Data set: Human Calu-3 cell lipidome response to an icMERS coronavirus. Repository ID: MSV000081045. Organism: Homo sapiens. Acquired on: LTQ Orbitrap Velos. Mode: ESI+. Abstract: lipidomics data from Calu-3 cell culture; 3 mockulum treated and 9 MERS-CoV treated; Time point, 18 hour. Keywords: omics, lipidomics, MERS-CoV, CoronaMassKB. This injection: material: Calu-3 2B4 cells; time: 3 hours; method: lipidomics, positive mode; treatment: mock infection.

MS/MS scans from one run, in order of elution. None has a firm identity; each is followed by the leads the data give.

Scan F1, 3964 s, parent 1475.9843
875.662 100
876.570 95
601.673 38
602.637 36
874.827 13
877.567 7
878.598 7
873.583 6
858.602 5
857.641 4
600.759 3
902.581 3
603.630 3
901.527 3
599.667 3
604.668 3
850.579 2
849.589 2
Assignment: Tentative composition C81H146NaO17P2+. This scan alone may not settle the call. Much of the strong signal is not assigned to this ion.

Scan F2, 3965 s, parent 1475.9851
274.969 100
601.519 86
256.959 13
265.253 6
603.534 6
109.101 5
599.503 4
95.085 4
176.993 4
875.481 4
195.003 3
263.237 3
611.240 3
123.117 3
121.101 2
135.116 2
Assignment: Tentative composition C81H146NaO17P2+. Class: Glycerophospholipids. Estimated probability 0.71.
Fragment ions: 274.969 C3H10NaO9P2+ | 265.253 C18H33O+ | 256.959 C3H8NaO8P2+ | 176.993 C3H7NaO5P+ | 109.101 C8H13+ | 95.085 C7H11+

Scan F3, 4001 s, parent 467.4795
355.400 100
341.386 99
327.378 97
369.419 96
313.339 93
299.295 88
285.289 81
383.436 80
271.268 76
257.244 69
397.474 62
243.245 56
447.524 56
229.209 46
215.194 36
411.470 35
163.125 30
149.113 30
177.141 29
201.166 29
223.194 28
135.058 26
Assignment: Tentative composition C31H63O2+. This scan alone may not settle the call. Much of the strong signal is not assigned to this ion.

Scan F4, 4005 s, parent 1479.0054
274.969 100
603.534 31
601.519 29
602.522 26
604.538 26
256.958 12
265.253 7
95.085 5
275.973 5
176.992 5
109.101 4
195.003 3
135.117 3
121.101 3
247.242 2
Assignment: Tentatively the lipid CL 72:5 (C81H148O17P2, [M+Na]+). What was isolated is the M+1 isotope of that ion. Estimated probability 0.54.

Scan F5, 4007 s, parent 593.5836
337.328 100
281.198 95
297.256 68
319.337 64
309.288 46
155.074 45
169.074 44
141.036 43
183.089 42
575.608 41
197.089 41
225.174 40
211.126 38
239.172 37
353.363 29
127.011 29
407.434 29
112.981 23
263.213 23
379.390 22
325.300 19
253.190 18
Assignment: Tentative composition C39H77O3+. This scan alone may not settle the call. Much of the strong signal is not assigned to this ion.

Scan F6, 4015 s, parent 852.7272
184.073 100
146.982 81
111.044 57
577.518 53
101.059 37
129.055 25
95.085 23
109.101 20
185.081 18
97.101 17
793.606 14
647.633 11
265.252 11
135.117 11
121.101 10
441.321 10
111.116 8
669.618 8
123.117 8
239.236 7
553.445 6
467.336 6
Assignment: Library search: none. Formula: undetermined. By mass alone: 135.117 C10H15+, 129.055 C6H9O3+, 123.117 C9H15+, 121.101 C9H13+, 111.116 C8H15+, 111.044 C6H7O2+, 109.101 C8H13+, 101.059 C5H9O2+, 97.101 C7H13+, 95.085 C7H11+.

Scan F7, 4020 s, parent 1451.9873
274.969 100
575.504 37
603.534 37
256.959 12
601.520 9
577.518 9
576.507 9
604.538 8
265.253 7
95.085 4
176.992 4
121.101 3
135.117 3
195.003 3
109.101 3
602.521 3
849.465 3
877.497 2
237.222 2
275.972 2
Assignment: C79H146NaO17P2+; most likely C79H146O17P2 as [M+Na]+. No structure assigned. Class: Glycerophospholipids. Estimated probability 0.78.
Fragment ions: 274.969 C3H10NaO9P2+ | 265.253 C18H33O+ | 256.959 C3H8NaO8P2+ | 176.992 C3H7NaO5P+ | 95.085 C7H11+

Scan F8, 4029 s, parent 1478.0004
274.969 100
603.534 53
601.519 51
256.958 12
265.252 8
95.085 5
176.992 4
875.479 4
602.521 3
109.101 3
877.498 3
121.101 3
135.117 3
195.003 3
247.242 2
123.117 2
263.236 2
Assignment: Tentatively the lipid CL 72:5 (C81H148O17P2, [M+Na]+). Estimated probability 0.58.
Fragment ions: 274.969 C3H10NaO9P2+ | 265.252 C18H33O+ | 256.958 C3H8NaO8P2+ | 176.992 C3H7NaO5P+ | 95.085 C7H11+

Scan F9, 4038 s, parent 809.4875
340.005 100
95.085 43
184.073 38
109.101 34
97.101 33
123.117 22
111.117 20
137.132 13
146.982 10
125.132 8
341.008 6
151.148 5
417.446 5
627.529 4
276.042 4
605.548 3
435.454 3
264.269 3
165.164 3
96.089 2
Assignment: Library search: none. Formula: undetermined. By mass alone: 151.148 C11H19+, 137.132 C10H17+, 125.132 C9H17+, 123.117 C9H15+, 111.117 C8H15+, 109.101 C8H13+, 97.101 C7H13+, 95.085 C7H11+.

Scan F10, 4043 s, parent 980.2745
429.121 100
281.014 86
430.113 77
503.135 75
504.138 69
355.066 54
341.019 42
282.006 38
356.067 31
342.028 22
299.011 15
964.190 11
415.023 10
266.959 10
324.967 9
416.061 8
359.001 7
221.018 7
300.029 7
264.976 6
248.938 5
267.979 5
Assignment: Reads as siloxane background ion. This scan alone may not settle the call. Estimated probability 0.93.

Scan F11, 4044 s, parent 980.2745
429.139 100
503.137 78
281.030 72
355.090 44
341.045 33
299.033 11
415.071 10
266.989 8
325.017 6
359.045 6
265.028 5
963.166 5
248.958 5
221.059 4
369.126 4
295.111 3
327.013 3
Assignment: Reads as siloxane background ion. This scan alone may not settle the call. Estimated probability 0.93.

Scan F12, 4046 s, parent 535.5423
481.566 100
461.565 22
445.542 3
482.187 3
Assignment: Reads as inorganic or metal-containing ion. Estimated probability 0.80.

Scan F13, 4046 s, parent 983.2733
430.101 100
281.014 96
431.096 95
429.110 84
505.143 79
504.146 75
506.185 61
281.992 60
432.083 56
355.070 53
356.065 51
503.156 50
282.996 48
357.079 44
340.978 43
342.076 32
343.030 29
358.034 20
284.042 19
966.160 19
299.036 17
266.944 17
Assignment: Reads as siloxane background ion. This scan alone may not settle the call. Estimated probability 0.93.

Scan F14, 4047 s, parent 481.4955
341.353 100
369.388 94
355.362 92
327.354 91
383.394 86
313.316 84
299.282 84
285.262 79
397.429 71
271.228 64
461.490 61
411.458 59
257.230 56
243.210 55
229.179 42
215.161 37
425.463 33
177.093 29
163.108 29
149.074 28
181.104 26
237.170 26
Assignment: Tentative composition C32H65O2+. This scan alone may not settle the call. Much of the strong signal is not assigned to this ion.

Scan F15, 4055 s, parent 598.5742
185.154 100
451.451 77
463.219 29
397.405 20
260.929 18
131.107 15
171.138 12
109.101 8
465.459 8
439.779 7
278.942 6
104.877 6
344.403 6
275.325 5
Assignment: Tentative composition C37H76NO4+. Estimated probability 0.79.
Fragment ions: 451.451 C30H59O2+ (loss of C7H17NO2) | 397.405 C26H53O2+ | 185.154 C11H21O2+ | 171.138 C10H19O2+ | 131.107 C7H15O2+ | 109.101 C8H13+

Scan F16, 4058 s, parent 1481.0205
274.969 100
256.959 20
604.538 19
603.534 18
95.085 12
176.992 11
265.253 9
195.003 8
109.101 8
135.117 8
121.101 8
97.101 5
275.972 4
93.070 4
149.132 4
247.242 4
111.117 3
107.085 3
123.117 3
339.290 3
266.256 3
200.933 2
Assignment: Tentative composition C81H150NaO17P2+. Class: Glycerophospholipids. What was isolated is the M+1 isotope of that ion. Estimated probability 0.79.

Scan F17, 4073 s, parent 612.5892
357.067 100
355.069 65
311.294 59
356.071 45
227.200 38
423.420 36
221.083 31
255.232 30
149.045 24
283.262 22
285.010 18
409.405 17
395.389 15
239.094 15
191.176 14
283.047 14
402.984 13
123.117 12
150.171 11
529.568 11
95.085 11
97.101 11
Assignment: C38H78NO4+; most likely C38H74O4 as [M+NH4]+. No structure assigned.

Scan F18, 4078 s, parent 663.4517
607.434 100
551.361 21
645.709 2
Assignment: The ion is C42H64O4P+. This scan alone may not settle the call. Much of the strong signal is not assigned to this ion.

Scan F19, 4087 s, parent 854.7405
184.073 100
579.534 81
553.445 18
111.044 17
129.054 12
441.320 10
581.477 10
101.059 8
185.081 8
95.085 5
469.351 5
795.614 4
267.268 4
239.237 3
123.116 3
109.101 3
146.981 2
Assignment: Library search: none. Formula: undetermined. By mass alone: 129.054 C6H9O3+, 111.044 C6H7O2+.

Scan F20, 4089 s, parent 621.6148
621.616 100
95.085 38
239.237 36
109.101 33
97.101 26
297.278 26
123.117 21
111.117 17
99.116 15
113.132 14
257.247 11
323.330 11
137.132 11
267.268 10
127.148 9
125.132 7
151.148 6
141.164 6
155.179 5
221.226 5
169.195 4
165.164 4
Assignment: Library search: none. Formula candidates: C41H81O3+ (100% of fragment height). Top candidate: [M+H]+ of C41H80O3. If C41H81O3+: fragment formulas: 323.330 C22H43O+, 297.278 C19H37O2+, 267.268 C18H35O+, 257.247 C16H33O2+, 239.237 C16H31O+, 221.226 C16H29+, 169.195 C12H25+, 165.164 C12H21+, 155.179 C11H23+, 151.148 C11H19+, 141.164 C10H21+, 137.132 C10H17+, 127.148 C9H19+, 125.132 C9H17+, 123.117 C9H15+, 113.132 C8H17+, 111.117 C8H15+, 109.101 C8H13+, 99.116 C7H15+, 97.101 C7H13+, 95.085 C7H11+.

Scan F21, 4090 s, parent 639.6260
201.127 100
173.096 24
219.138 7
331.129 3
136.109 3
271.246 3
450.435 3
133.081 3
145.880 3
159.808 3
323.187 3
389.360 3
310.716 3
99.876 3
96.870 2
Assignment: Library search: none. Formula candidates: C41H83O4+ (47% of fragment height). Top candidate: [M+H]+ of C41H82O4.

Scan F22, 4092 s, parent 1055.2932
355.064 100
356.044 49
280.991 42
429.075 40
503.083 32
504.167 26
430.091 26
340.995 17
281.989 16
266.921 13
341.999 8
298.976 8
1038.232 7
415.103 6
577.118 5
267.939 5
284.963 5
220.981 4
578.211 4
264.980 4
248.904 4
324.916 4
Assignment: Reads as siloxane background ion. This scan alone may not settle the call. Estimated probability 0.93.
